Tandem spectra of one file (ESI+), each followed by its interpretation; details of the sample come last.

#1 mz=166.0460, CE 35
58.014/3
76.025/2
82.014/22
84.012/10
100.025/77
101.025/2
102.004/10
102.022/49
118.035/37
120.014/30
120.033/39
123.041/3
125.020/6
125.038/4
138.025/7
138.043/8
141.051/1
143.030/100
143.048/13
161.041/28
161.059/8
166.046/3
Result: Reads as magnesium adduct ion (MgC5H8N3O2+). Confidence 0.85. The spectrum may be mixed. Elutes at 1188 s.

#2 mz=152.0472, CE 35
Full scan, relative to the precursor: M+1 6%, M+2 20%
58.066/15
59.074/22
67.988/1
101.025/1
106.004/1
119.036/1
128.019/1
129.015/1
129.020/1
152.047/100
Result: Ion C6H11KNO+, likely [M+K]+ of C6H11NO; structure open. Another ion of the same compound would help confirm this. Confidence 0.76. Elutes at 1193 s.

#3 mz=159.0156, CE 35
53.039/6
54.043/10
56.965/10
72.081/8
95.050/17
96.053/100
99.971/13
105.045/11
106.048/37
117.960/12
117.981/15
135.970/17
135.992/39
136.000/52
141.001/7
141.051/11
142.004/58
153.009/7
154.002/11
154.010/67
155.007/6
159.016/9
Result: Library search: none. Formula: undetermined. The spectrum may be mixed. Elutes at 1194 s.

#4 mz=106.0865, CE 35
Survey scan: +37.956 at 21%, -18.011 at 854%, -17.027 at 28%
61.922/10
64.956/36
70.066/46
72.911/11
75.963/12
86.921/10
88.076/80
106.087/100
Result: Ion formula probably C4H12NO2+. Another ion of the same compound would help confirm this. Confidence 0.89. Elutes at 1199 s.

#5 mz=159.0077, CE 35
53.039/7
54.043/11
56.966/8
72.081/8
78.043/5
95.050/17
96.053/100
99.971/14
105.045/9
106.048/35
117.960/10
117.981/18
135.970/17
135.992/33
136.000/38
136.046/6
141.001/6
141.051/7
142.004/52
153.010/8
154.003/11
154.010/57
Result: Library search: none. Formula: undetermined. The spectrum may be mixed. Elutes at 1207 s.

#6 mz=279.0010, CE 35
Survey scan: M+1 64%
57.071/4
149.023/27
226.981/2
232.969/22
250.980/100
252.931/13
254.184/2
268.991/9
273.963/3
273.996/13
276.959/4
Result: Likely inorganic or metal-containing ion. Confidence 0.80. Elutes at 1208 s.

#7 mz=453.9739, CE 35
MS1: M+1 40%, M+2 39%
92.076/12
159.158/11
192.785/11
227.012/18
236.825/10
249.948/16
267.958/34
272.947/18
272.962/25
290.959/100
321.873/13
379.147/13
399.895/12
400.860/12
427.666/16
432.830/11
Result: Likely inorganic or metal-containing ion. Confidence 0.80. Elutes at 1225 s.

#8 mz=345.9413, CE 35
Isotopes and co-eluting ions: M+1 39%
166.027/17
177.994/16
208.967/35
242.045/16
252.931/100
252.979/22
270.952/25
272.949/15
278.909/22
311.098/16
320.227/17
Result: Likely inorganic or metal-containing ion. Confidence 0.80. Elutes at 1242 s.

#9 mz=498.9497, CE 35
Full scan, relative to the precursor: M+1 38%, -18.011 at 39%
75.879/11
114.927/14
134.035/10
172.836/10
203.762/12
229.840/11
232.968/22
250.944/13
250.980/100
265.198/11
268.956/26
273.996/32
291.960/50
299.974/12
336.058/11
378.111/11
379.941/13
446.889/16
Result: Likely inorganic or metal-containing ion. Confidence 0.80. Elutes at 1257 s.

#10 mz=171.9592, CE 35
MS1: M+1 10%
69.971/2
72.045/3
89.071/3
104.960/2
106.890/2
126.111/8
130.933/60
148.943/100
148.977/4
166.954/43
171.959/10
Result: Likely inorganic or metal-containing ion. Confidence 0.80. Elutes at 1258 s.

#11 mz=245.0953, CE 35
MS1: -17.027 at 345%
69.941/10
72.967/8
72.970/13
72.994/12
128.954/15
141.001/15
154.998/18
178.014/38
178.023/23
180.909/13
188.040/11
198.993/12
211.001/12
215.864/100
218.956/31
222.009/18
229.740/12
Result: The ion is C10H17N2O3S+. Another ion of the same compound would help confirm this. Some main peaks are unassigned, so the spectrum may be mixed. Elutes at 1264 s.

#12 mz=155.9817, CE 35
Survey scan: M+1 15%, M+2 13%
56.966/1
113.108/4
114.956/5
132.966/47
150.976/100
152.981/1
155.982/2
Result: Likely inorganic or metal-containing ion. Confidence 0.80. Elutes at 1271 s.

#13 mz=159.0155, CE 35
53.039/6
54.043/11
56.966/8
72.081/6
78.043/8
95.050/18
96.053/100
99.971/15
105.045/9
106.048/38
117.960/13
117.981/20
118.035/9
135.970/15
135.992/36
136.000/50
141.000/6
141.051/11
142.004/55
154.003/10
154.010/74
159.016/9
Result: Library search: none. Formula: undetermined. The spectrum may be mixed. Elutes at 1277 s.

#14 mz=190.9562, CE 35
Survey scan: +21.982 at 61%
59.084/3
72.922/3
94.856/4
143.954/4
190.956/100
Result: Likely inorganic or metal-containing ion. Confidence 0.65. Elutes at 1278 s.

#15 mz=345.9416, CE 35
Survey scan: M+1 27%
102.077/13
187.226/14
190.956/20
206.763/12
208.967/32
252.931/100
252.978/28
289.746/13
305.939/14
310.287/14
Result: Likely inorganic or metal-containing ion. Confidence 0.65. Elutes at 1279 s.

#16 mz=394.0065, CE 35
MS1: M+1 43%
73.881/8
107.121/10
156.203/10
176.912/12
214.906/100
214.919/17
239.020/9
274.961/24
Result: Likely inorganic or metal-containing ion. Confidence 0.65. Elutes at 1283 s.

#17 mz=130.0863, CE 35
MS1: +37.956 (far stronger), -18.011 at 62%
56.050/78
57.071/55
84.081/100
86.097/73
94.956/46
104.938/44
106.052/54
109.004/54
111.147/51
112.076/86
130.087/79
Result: Fragments: 112.076 C6H10NO+, 84.081 C5H10N+, 56.050 C3H6N+. Ion C6H12NO2+, likely [M+H]+ of C6H11NO2; structure open. Confidence 0.70. Elutes at 1289 s.
Structure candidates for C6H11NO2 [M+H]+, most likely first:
- 38% Nipecotic acid, O=C(O)C1CCCNC1
- 62% other

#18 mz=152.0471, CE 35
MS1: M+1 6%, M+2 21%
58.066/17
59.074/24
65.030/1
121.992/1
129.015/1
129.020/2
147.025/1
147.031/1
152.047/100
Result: Ion C6H11KNO+, likely [M+K]+ of C6H11NO; structure open. Another ion of the same compound would help confirm this. Confidence 0.74. Elutes at 1301 s.

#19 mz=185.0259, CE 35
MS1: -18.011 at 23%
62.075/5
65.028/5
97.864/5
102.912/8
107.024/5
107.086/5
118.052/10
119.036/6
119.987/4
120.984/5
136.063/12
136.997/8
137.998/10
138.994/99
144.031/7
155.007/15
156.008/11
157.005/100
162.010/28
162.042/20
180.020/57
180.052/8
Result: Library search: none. Formula: undetermined. Elutes at 1304 s.

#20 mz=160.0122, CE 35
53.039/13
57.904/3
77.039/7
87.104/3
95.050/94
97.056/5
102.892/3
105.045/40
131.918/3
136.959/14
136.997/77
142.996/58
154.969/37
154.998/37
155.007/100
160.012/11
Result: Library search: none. Formula: undetermined. The spectrum may be mixed. Elutes at 1304 s.

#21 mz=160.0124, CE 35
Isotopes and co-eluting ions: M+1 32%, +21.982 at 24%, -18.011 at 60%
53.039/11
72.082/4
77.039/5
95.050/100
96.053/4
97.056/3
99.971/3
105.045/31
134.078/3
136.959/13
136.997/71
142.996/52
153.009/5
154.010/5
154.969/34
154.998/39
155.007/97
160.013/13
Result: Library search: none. Formula: undetermined. Elutes at 1325 s.

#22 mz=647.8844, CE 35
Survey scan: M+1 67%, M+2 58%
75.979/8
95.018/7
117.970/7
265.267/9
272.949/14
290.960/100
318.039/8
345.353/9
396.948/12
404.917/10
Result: Likely inorganic or metal-containing ion. Confidence 0.80. Elutes at 1330 s.

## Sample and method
Mass spectrometer: Q Exactive
Study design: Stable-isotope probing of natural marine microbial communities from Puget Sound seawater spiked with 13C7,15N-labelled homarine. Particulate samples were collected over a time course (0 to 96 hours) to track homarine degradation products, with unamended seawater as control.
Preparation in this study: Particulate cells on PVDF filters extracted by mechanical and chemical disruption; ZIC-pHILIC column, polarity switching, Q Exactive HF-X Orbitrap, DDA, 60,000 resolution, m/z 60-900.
This injection: method: HILIC positive mode DDA; run type: standard; material: standard mix of compounds in water; chromatography: HILIC; SeQuant ZIC- pHILIC (150 x 2.1mm,5um)
Title: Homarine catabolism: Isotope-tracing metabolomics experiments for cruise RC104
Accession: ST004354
